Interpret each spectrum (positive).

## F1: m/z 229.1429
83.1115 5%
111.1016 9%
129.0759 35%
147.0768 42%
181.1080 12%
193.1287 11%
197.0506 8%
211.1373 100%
Best ion formula, uncertain: C12H21O4+. This scan alone may not settle the call. Much of the strong signal is not assigned to this ion. RT = 9.5 min

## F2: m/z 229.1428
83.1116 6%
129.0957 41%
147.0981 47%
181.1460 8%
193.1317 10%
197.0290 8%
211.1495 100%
Best ion formula, uncertain: C12H21O4+. This scan alone may not settle the call. Much of the strong signal is not assigned to this ion. RT = 9.6 min

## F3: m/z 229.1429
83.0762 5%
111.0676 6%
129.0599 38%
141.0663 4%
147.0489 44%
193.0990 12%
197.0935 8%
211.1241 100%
Best ion formula, uncertain: C12H21O4+. This scan alone may not settle the call. Much of the strong signal is not assigned to this ion. RT = 9.4 min

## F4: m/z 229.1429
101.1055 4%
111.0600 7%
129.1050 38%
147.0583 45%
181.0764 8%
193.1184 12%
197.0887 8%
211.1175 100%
Composition C12H21O4+; not identified further. This scan alone may not settle the call. Much of the strong signal is not assigned to this ion. RT = 9.6 min

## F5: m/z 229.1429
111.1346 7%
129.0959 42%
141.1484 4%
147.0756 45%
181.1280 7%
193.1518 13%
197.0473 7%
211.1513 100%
Best ion formula, uncertain: C12H21O4+. This scan alone may not settle the call. Much of the strong signal is not assigned to this ion. RT = 9.6 min

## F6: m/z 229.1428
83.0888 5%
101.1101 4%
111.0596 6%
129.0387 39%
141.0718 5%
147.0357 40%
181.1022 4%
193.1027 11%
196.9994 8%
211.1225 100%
Best ion formula, uncertain: C12H21O4+. This scan alone may not settle the call. Much of the strong signal is not assigned to this ion. RT = 9.6 min

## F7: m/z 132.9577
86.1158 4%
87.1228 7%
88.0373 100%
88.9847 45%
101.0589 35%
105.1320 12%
Likely inorganic or metal-containing ion. This scan alone may not settle the call. Confidence 0.67. RT = 9.6 min

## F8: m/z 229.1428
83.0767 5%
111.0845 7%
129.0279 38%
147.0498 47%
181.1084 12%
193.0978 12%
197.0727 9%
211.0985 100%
Best ion formula, uncertain: C12H21O4+. This scan alone may not settle the call. Much of the strong signal is not assigned to this ion. RT = 9.6 min

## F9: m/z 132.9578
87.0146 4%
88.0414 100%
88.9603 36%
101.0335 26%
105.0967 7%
Likely inorganic or metal-containing ion. This scan alone may not settle the call. Confidence 0.74. RT = 9.6 min

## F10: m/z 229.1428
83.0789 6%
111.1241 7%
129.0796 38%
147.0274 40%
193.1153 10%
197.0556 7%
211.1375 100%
Best ion formula, uncertain: C12H21O4+. This scan alone may not settle the call. Much of the strong signal is not assigned to this ion. RT = 9.4 min

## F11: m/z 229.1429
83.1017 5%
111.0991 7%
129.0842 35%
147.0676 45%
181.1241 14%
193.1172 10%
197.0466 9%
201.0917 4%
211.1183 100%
Best ion formula, uncertain: C12H21O4+. This scan alone may not settle the call. Much of the strong signal is not assigned to this ion. RT = 9.5 min

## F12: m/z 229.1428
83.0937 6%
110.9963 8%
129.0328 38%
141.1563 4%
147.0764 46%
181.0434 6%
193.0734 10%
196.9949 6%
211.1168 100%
Best ion formula, uncertain: C12H21O4+. This scan alone may not settle the call. Much of the strong signal is not assigned to this ion. RT = 9.6 min

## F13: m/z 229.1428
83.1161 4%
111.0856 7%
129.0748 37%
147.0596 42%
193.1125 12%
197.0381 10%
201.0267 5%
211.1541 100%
Best ion formula, uncertain: C12H21O4+. This scan alone may not settle the call. Much of the strong signal is not assigned to this ion. RT = 9.5 min

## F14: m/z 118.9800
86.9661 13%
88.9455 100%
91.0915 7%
Likely inorganic or metal-containing ion. This scan alone may not settle the call. Confidence 0.78. RT = 9.4 min

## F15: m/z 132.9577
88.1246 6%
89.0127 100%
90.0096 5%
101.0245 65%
Likely inorganic or metal-containing ion. This scan alone may not settle the call. Confidence 0.70. RT = 9.5 min

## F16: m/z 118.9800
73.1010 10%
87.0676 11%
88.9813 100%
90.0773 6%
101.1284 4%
Likely inorganic or metal-containing ion. This scan alone may not settle the call. Confidence 0.78. RT = 9.5 min

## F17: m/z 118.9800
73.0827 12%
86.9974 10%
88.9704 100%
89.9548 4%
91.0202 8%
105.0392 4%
Likely inorganic or metal-containing ion. This scan alone may not settle the call. Confidence 0.78. RT = 9.5 min

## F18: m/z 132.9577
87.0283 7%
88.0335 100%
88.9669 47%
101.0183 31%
Likely inorganic or metal-containing ion. This scan alone may not settle the call. Confidence 0.72. RT = 9.6 min

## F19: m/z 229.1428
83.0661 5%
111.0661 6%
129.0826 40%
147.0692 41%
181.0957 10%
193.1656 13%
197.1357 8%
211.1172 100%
Best ion formula, uncertain: C12H21O4+. This scan alone may not settle the call. Much of the strong signal is not assigned to this ion. RT = 9.5 min

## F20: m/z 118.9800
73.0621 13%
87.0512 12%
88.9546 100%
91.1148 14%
Likely inorganic or metal-containing ion. This scan alone may not settle the call. Confidence 0.78. RT = 9.6 min

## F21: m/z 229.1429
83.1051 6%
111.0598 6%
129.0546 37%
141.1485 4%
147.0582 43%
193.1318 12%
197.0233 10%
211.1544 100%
Best ion formula, uncertain: C12H21O4+. This scan alone may not settle the call. Much of the strong signal is not assigned to this ion. RT = 9.4 min

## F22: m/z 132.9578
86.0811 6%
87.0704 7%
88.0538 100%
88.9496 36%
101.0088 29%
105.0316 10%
Likely inorganic or metal-containing ion. This scan alone may not settle the call. Confidence 0.68. RT = 9.6 min

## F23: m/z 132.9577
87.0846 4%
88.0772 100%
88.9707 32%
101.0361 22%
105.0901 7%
Likely inorganic or metal-containing ion. This scan alone may not settle the call. Confidence 0.64. RT = 9.6 min

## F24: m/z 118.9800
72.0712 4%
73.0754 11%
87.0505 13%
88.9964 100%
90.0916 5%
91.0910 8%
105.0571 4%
Likely inorganic or metal-containing ion. This scan alone may not settle the call. Confidence 0.78. RT = 9.5 min

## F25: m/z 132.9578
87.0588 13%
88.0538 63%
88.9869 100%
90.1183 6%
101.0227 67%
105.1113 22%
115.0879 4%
Likely inorganic or metal-containing ion. This scan alone may not settle the call. Confidence 0.69. RT = 9.5 min

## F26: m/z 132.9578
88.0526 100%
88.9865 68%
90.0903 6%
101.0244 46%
Likely inorganic or metal-containing ion. This scan alone may not settle the call. Confidence 0.68. RT = 9.5 min

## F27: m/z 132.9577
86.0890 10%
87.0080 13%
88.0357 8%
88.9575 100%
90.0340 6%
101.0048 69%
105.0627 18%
Likely inorganic or metal-containing ion. This scan alone may not settle the call. Confidence 0.70. RT = 9.5 min

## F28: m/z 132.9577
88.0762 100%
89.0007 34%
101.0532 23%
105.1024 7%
Likely inorganic or metal-containing ion. This scan alone may not settle the call. Confidence 0.65. RT = 9.6 min

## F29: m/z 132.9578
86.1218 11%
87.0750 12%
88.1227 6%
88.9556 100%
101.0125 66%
Likely inorganic or metal-containing ion. This scan alone may not settle the call. Confidence 0.71. RT = 9.4 min

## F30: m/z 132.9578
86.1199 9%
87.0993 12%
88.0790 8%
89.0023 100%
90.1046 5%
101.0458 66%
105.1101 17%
Likely inorganic or metal-containing ion. This scan alone may not settle the call. Confidence 0.64. RT = 9.4 min

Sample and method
Organism or sample type: Homo sapiens
Instrument: LTQ Orbitrap Velos (Thermo Scientific)
Material: maternal plasma
Title: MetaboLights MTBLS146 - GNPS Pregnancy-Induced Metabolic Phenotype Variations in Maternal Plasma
